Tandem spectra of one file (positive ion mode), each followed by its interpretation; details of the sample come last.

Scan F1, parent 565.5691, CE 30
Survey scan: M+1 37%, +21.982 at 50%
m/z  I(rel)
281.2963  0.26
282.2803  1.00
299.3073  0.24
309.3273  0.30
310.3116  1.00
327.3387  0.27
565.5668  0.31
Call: [M+H]+ of C36H72N2O2; probably N-[2-(hexadecanoylamino)ethyl]octadecanamide, CCCCCCCCCCCCCCCCCC(=O)NCCNC(=O)CCCCCCCCCCCCCCC or a near isomer. Likely class: Fatty Acyls. Confidence 0.73. Retention time: 6.6 min.
Structure candidates for C36H72N2O2 [M+H]+, most likely first: N-[2-(hexadecanoylamino)ethyl]octadecanamide, CCCCCCCCCCCCCCCCCC(=O)NCCNC(=O)CCCCCCCCCCCCCCC, p=73% | not listed, p=27%
Annotated peaks: 565.5668 C36H73N2O2+ precursor | 327.3387 C20H43N2O+ | 310.3116 C20H40NO+ | 309.3273 C20H41N2+ | 299.3073 C18H39N2O+ | 282.2803 C18H36NO+ | 281.2963 C18H37N2+

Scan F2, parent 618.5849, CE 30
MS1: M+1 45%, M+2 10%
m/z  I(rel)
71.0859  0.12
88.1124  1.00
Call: Ion formula probably C40H76NO3+. This scan alone may not settle the call. Confidence 0.88. Retention time: 6.9 min.
Annotated peaks: 88.1124 C5H14N+ | 71.0859 C5H11+

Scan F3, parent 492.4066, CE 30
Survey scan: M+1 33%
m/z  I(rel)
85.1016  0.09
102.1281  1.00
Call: Ion formula probably C30H54NO4+. Confidence 0.81. Retention time: 6.6 min.
Annotated peaks: 85.1016 C6H13+

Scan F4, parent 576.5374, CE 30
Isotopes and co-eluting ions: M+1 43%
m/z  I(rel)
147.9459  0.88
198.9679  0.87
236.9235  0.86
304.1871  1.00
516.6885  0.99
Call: Likely inorganic or metal-containing ion. Confidence 0.65. Retention time: 6.9 min.

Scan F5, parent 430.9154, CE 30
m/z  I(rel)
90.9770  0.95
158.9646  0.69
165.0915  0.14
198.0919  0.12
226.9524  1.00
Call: Likely salt cluster ion: C6H6O12Na7+. Confidence 0.84. Retention time: 6.7 min.

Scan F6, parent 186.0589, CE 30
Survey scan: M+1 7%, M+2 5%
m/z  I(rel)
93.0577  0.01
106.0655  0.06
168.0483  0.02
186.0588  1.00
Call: Ion formula probably C8H12NO2S+. The call may need more than this one scan. Confidence 0.82. Retention time: 6.7 min.
Annotated peaks: 186.0588 C8H12NO2S+ precursor | 168.0483 C8H10NOS+ (loss of H2O) | 106.0655 C7H8N+ (loss of CH4O2S) | 93.0577 C6H7N+•

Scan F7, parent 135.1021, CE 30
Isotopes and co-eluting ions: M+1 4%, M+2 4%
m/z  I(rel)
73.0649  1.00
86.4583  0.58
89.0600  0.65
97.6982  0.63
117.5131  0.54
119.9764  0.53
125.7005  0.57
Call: Tentatively 2-(2-Ethoxyethoxy)ethanol, CCOCCOCCO (C6H14O3, [M+H]+). Some main peaks are unassigned, so the spectrum may be mixed. Retention time: 6.8 min.

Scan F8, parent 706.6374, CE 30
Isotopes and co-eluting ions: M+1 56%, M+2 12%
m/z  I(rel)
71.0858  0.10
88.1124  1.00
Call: Ion formula probably C44H84NO5+. Confidence 0.55. Retention time: 6.6 min.
Annotated peaks: 88.1124 C5H14N+ | 71.0858 C5H11+

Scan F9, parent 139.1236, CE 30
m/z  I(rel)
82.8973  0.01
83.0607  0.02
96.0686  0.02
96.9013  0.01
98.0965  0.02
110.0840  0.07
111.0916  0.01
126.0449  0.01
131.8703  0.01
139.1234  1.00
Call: Composition C8H15N2+; not identified further. Confidence 1.00. Retention time: 6.7 min.
Structure candidates, most likely first: C4mim, CCCCn1cc[n+](C)c1 as [M]+, p=20% | 5-butan-2-yl-2-methyl-1H-imidazole, CCC(C)c1cnc(C)[nH]1 as [M+H]+, p=9% | 5-butan-2-yl-1-methylimidazole, CCC(C)c1cncn1C as [M+H]+, p=5% | not listed, p=66%
Annotated peaks: 139.1234 C8H15N2+ precursor | 111.0916 C6H11N2+ (loss of C2H4) | 98.0965 C6H12N+ (loss of C2H3N) | 83.0607 C4H7N2+ (loss of C4H8)

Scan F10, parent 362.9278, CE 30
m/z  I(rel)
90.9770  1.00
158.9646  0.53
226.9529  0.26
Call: Likely inorganic or metal-containing ion. Confidence 0.80. Retention time: 6.7 min.

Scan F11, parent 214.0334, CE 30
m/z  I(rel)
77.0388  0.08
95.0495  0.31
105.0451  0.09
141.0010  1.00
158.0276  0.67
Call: No formula scored well. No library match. The spectrum may be mixed. Retention time: 6.7 min.

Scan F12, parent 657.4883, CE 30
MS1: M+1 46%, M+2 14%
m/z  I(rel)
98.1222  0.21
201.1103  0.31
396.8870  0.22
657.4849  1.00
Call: Composition C39H70KO5+; not identified further. This ion alone may not settle the call. Retention time: 6.6 min.

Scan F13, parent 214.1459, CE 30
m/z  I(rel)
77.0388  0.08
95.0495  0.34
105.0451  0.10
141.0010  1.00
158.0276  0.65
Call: Small ions: 95.0495 C6H7O+. No formula scored well. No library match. The spectrum may be mixed. Retention time: 6.7 min.

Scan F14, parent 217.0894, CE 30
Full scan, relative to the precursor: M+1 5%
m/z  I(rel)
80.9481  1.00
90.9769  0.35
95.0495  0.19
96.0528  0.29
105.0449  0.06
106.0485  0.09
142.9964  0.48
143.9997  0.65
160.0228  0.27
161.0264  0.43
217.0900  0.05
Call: Neutral losses: C4H8 to 161.0264. Small ions: 95.0495 C6H7O+. No formula scored well. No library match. Retention time: 6.7 min.

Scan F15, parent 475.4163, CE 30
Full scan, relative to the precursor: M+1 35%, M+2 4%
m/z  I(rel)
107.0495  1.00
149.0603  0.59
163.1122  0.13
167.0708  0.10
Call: [M+H]+ of C31H54O3; probably octadecyl 3-(3-tert-butyl-4-hydroxyphenyl)propanoate, CCCCCCCCCCCCCCCCCCOC(=O)CCc1ccc(O)c(C(C)(C)C)c1 or a near isomer. Likely class: Fatty Acyls. Confidence 0.71. Retention time: 6.9 min.
Structure candidates for C31H54O3 [M+H]+, most likely first: octadecyl 3-(3-tert-butyl-4-hydroxyphenyl)propanoate, CCCCCCCCCCCCCCCCCCOC(=O)CCc1ccc(O)c(C(C)(C)C)c1, p=71% | tetradecyl 3-(3,5-ditert-butyl-4-hydroxyphenyl)propanoate, CCCCCCCCCCCCCCOC(=O)CCc1cc(C(C)(C)C)c(O)c(C(C)(C)C)c1, p=4% | not listed, p=25%
Annotated peaks: 167.0708 C9H11O3+ | 163.1122 C11H15O+ | 149.0603 C9H9O2+ | 107.0495 C7H7O+

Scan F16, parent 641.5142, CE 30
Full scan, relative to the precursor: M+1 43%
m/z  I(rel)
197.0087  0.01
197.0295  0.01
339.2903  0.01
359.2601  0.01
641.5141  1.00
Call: Ion C39H70NaO5+, likely [M+Na]+ of C39H70O5; structure open. Likely class: Glycerolipids. This scan alone may not settle the call. Confidence 0.90. Retention time: 6.6 min.
Annotated peaks: 641.5141 C39H70NaO5+ precursor | 359.2601 C23H35O3+ | 339.2903 C21H39O3+

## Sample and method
Organism or sample type: Homo sapiens
MS platform: Thermo Q Exactive Plus Orbitrap
Time: time point 10
Method: CSH, positive mode
Material: jejunum lumen supernatant
Sample: factor: Time point 10
Title: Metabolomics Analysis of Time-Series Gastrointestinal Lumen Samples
